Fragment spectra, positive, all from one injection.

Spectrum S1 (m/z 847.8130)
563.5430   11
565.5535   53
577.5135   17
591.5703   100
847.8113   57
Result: Tentative composition C55H107O5+. RT = 11.2 min.
Peaks: 565.5535 = C37H73O3+; 591.5703 = C39H75O3+; 847.8113 = C55H107O5+ precursor

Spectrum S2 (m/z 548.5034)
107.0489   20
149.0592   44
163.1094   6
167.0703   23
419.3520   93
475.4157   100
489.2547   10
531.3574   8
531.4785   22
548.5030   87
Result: [M+NH4]+ of C35H62O3; probably Irganox 1076, CCCCCCCCCCCCCCCCCCOC(=O)CCc1cc(C(C)(C)C)c(O)c(C(C)(C)C)c1 or a near isomer. Likely class: Fatty Acyls. Estimated probability 0.87. RT = 12.3 min.
Peaks: 107.0489 = C7H7O+; 149.0592 = C9H9O2+; 167.0703 = C9H11O3+; 419.3520 = C27H47O3+; 475.4157 = C31H55O3+ (loss of C4H11N); 531.4785 = C35H63O3+ (loss of NH3); 548.5030 = C35H66NO3+ precursor
Ranked candidates for C35H62O3 [M+NH4]+: 0.38 Irganox 1076, CCCCCCCCCCCCCCCCCCOC(=O)CCc1cc(C(C)(C)C)c(O)c(C(C)(C)C)c1; 0.03 octadecyl 3-(2,3-ditert-butyl-4-hydroxyphenyl)propanoate, CCCCCCCCCCCCCCCCCCOC(=O)CCc1ccc(O)c(C(C)(C)C)c1C(C)(C)C; 0.59 something else

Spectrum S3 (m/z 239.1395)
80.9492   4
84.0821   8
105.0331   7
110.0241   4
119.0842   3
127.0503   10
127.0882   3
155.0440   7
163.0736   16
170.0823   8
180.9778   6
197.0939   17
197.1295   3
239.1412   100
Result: Mass differences fit C2H2O to 197.1295. Low-mass fragments fit 155.0440 C6H7N2O3+, 110.0241 C5H4NO2+. RT = 12.9 min

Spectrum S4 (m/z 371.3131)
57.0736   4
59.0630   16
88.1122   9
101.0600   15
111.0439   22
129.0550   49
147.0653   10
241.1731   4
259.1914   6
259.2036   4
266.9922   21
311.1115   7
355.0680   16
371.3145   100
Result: C22H43O4+; most likely C22H42O4 as [M+H]+. No structure assigned. Estimated probability 0.76. RT = 14.2 min.
Peaks: 101.0600 = C5H9O2+; 111.0439 = C6H7O2+; 129.0550 = C6H9O3+; 147.0653 = C6H11O4+; 259.1914 = C14H27O4+; 371.3145 = C22H43O4+ precursor
Ranked candidates for C22H42O4 [M+H]+: 0.20 Di(2-ethylhexyl) adipate, CCCCC(CC)COC(=O)CCCCC(=O)OCC(CC)CCCC; 0.19 Dioctyl adipate, CCCCCCCCOC(=O)CCCCC(=O)OCCCCCCCC; 0.61 something else

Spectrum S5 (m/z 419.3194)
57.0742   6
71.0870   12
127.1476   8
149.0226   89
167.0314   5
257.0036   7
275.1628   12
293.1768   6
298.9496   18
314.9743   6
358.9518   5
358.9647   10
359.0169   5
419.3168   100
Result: Low-mass fragments fit 127.1476 C9H19+. Ranked ion formulas (unconfirmed): C23H47O4S+, score 0.09. RT = 17.2 min

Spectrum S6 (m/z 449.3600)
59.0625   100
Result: The ion is C26H50NaO4+. Another ion of the same compound would help confirm this. RT = 17.0 min

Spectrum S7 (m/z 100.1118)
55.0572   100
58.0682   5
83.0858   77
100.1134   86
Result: The ion is C6H14N+. A better scan would help confirm this. RT = 11.2 min

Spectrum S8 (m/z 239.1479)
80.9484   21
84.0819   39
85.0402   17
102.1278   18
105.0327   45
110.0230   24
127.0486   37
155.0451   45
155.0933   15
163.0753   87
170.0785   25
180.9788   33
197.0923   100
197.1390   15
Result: Low-mass fragments fit 110.0230 C5H4NO2+, 102.1278 C6H16N+, 85.0402 C3H5N2O+. RT = 16.3 min

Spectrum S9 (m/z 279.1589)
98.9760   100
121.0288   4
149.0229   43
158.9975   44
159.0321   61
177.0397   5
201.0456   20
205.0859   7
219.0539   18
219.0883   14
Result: Likely calcium adduct ion: CaC10H27N2O4+. Estimated probability 0.73. RT = 11.3 min

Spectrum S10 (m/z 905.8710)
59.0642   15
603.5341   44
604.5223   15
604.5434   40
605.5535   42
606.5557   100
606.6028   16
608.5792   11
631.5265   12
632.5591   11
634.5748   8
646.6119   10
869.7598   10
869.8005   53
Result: Tentative composition C57H113N2O5+. Another ion of the same compound would help confirm this. RT = 11.2 min

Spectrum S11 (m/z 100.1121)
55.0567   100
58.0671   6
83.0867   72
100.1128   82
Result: The ion is C6H14N+. A better scan would help confirm this. RT = 17.9 min

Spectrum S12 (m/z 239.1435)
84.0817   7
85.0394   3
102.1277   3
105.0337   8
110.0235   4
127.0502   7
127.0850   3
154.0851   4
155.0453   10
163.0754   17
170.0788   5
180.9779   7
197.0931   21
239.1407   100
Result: Low-mass fragments fit 102.1277 C6H16N+. RT = 16.1 min

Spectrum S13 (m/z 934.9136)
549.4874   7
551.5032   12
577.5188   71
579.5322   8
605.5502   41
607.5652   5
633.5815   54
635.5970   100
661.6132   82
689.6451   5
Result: Tentative composition C60H120NO5+. RT = 11.3 min

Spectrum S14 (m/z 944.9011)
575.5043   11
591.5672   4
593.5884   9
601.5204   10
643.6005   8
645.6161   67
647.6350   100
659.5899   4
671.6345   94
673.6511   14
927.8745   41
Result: Tentative composition C61H118NO5+. RT = 11.6 min.
Peaks: 575.5043 = C37H67O4+; 591.5672 = C39H75O3+; 593.5884 = C39H77O3+; 643.6005 = C43H79O3+; 645.6161 = C43H81O3+; 647.6350 = C43H83O3+; 671.6345 = C45H83O3+; 673.6511 = C45H85O3+; 927.8745 = C61H115O5+ (loss of NH3)

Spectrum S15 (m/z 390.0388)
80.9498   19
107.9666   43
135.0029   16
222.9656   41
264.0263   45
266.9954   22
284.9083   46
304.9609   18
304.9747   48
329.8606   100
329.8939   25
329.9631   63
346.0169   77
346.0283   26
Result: Reads as inorganic or metal-containing ion. Estimated probability 0.65. RT = 12.6 min

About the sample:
Organism listed for the study: Homo sapiens
Dataset: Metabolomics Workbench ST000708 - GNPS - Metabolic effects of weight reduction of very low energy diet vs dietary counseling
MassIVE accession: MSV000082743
